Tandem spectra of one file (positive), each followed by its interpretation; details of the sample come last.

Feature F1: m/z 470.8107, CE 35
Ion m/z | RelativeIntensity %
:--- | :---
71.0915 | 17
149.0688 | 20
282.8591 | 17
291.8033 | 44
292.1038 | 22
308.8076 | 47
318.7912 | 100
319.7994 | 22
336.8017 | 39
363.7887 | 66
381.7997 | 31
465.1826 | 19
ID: Likely inorganic or metal-containing ion. Confidence 0.80. tR 7.6 min.

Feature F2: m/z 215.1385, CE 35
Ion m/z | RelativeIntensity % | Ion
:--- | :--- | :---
56.8953 | 7 | 
64.9837 | 7 | 
70.0647 | 100 | C4H8N+
98.9835 | 8 | 
215.1378 | 9 | C10H19N2O3+ (precursor)
ID: Tentative composition C10H19N2O3+. Likely class: Carboxylic acids and derivatives. Confidence 0.85. tR 7.6 min.
Chance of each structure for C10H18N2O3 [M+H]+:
  H-Pro-Val-OH, CC(C)C(NC(=O)C1CCCN1)C(=O)O 0.14
  not listed 0.86

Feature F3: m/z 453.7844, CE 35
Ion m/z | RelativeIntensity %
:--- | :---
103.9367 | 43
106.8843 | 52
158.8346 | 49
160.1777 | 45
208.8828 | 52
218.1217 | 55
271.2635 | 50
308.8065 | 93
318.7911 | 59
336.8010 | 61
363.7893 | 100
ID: Likely inorganic or metal-containing ion. Confidence 0.65. tR 7.6 min.

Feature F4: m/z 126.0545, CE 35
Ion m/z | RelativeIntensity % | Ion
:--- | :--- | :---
53.0382 | 8 | C4H5+ (C2H3NO2 lost)
54.0336 | 3 | C3H4N+ (C3H4O2 lost)
55.0176 | 2 | C3H3O+ (C3H5NO lost)
55.0539 | 2 | C4H7+ (C2HNO2 lost)
56.0491 | 4 | C3H6N+ (C3H2O2 lost)
56.9645 | 6 | 
57.0332 | 2 | C3H5O+ (C3H3NO lost)
66.0035 | 2 | 
68.9967 | 2 | C3HO2+ (C3H7N lost)
70.0648 | 4 | C4H8N+ (C2O2 lost)
71.0124 | 7 | C3H3O2+ (C3H5N lost)
72.0878 | 2 | 
80.0490 | 6 | C5H6N+ (CH2O2 lost)
81.0330 | 7 | C5H5O+ (CH3NO lost)
84.9593 | 11 | 
97.9700 | 2 | 
98.0596 | 3 | C5H8NO+ (CO lost)
102.9699 | 3 | 
108.0439 | 4 | C6H6NO+ (H2O lost)
126.0544 | 100 | C6H8NO2+ (precursor)
ID: Ion C6H8NO2+, likely [M+H]+ of C6H7NO2; structure open. Confidence 0.79. tR 7.6 min.
Chance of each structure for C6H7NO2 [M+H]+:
  7-methyl-4H-1,4-oxazepin-5-one, CC1=CC(=O)NC=CO1 0.09
  2-methyl-4H-1,4-oxazepin-5-one, CC1=CNC(=O)C=CO1 0.06
  Cc1occc(=O)c1N (in silico) 0.04
  2-methyl-1,4-oxazepin-6-ol, CC1=CN=CC(O)=CO1 0.03
  Cc1c(N)occc1=O (in silico) 0.03
  not listed 0.75

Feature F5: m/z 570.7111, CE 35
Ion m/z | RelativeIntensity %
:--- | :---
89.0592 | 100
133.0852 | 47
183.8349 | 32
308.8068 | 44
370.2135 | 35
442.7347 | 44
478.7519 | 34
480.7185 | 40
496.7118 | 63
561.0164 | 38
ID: Likely inorganic or metal-containing ion. Confidence 0.80. tR 7.6 min.

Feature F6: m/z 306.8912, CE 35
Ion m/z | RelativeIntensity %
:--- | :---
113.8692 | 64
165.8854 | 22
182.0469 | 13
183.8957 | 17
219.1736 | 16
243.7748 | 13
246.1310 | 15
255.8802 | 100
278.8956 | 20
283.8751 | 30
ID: Likely inorganic or metal-containing ion. Confidence 0.80. tR 7.6 min.

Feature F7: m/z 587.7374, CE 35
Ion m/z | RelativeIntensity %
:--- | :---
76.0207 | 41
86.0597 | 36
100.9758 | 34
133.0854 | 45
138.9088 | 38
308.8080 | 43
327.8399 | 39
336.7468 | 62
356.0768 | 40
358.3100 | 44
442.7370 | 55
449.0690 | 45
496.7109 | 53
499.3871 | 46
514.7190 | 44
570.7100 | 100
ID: Likely inorganic or metal-containing ion. A better scan would help confirm this. Confidence 0.78. tR 7.6 min.

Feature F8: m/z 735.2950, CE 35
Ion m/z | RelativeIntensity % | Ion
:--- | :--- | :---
89.0593 | 6 | C4H9O2+
106.9988 | 2 | 
115.8995 | 3 | 
127.0364 | 3 | 
128.1312 | 3 | 
133.0854 | 6 | C6H13O3+
147.1781 | 3 | 
246.7647 | 4 | 
265.0206 | 4 | 
316.3209 | 4 | 
352.1467 | 7 | C14H23N3NaO6+
462.0804 | 5 | C24H16NO9+
469.2055 | 8 | 
515.2092 | 8 | C23H32N4NaO8+
572.2310 | 43 | 
656.1354 | 5 | 
735.2941 | 100 | C34H44N6NaO11+ (precursor)
ID: Tentative composition C34H44N6NaO11+. Confidence 0.66. tR 7.6 min.

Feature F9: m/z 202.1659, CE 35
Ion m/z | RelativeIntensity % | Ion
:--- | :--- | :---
91.1066 | 32 | 
100.1115 | 55 | C6H14N+
124.1286 | 33 | 
126.0907 | 46 | 
143.1174 | 42 | C7H15N2O+ (CH5N3 lost)
159.1599 | 100 | C7H19N4+ (HNCO lost)
167.9100 | 29 | 
168.1123 | 89 | 
185.1390 | 42 | C8H17N4O+ (NH3 lost)
202.1655 | 63 | C8H20N5O+ (precursor)
ID: Ion C8H20N5O+, likely [M+H]+ of C8H19N5O; structure open. Likely class: Organic carbonic acids and derivatives. Confidence 0.85. The spectrum may be mixed. tR 7.6 min.
Chance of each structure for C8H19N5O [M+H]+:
  NC(=O)NCCCCCCN=C(N)N (in silico) 0.17
  not listed 0.83

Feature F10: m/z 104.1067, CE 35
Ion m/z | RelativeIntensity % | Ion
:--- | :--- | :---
58.0648 | 19 | C3H8N+ (C2H6O lost)
60.0804 | 42 | C3H10N+ (C2H4O lost)
62.9288 | 7 | 
66.8844 | 4 | 
104.1065 | 100 | C5H14NO+ (precursor)
ID: Tentatively Choline, C[N+](C)(C)CCO (C5H14NO, [M]+). Likely class: Organonitrogen compounds. Confidence 0.57. tR 7.6 min.
Chance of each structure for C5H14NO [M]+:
  Choline, C[N+](C)(C)CCO 0.57
  not listed 0.43

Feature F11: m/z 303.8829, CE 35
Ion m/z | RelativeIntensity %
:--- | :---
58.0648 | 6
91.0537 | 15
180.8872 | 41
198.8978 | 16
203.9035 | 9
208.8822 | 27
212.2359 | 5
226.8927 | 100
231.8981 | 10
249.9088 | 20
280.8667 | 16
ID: Likely inorganic or metal-containing ion. Confidence 0.80. tR 7.6 min.

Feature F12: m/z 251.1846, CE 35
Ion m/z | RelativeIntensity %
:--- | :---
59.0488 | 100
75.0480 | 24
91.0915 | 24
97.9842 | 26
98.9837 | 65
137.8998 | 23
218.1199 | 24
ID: Tentative composition C12H27O5+. A better scan would help confirm this. Much of the strong signal is not assigned to this ion. tR 7.6 min.

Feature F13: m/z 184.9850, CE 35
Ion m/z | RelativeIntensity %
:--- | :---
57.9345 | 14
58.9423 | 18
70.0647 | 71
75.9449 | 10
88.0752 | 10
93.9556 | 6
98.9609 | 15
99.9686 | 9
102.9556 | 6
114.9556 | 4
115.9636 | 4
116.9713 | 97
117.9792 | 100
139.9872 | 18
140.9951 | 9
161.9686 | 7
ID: Likely inorganic or metal-containing ion. Confidence 0.80. tR 7.6 min.

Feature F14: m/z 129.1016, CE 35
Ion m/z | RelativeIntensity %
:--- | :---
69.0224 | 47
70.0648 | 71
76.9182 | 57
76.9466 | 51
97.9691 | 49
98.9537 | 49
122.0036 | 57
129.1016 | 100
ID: The ion is C6H13N2O+. A better scan would help confirm this. Much of the strong signal is not assigned to this ion. tR 7.7 min.

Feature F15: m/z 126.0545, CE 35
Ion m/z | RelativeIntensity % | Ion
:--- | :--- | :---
53.0383 | 10 | C4H5+ (C2H3NO2 lost)
53.8967 | 1 | 
54.0335 | 3 | C3H4N+ (C3H4O2 lost)
55.0175 | 2 | C3H3O+ (C3H5NO lost)
56.0491 | 6 | C3H6N+ (C3H2O2 lost)
56.9645 | 7 | 
57.0331 | 3 | C3H5O+ (C3H3NO lost)
65.0256 | 1 | C4H3N+•
68.9969 | 2 | C3HO2+ (C3H7N lost)
70.0648 | 3 | C4H8N+ (C2O2 lost)
71.0123 | 7 | C3H3O2+ (C3H5N lost)
80.0490 | 5 | C5H6N+ (CH2O2 lost)
81.0331 | 8 | C5H5O+ (CH3NO lost)
84.9593 | 8 | 
87.9208 | 2 | 
91.0106 | 2 | 
98.0597 | 3 | C5H8NO+ (CO lost)
102.9699 | 3 | 
104.9793 | 2 | 
108.0438 | 5 | C6H6NO+ (H2O lost)
126.0544 | 100 | C6H8NO2+ (precursor)
ID: Ion C6H8NO2+, likely [M+H]+ of C6H7NO2; structure open. Confidence 0.78. tR 7.7 min.
Chance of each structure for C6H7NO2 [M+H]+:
  7-methyl-4H-1,4-oxazepin-5-one, CC1=CC(=O)NC=CO1 0.09
  2-methyl-4H-1,4-oxazepin-5-one, CC1=CNC(=O)C=CO1 0.06
  Cc1occc(=O)c1N (in silico) 0.04
  2-methyl-1,4-oxazepin-6-ol, CC1=CN=CC(O)=CO1 0.03
  Cc1c(N)occc1=O (in silico) 0.03
  not listed 0.75

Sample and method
Organism: Homo sapiens
Mass spectrometer: Obitrap ID-X Tribrid
Sample metadata: method: HILIC, positive ESI, metabolomics; decomposition stage: Fresh; clinical group: deceased body donor; material: tibial bone; time: 2-10 days (fresh, pre-placement)
Study: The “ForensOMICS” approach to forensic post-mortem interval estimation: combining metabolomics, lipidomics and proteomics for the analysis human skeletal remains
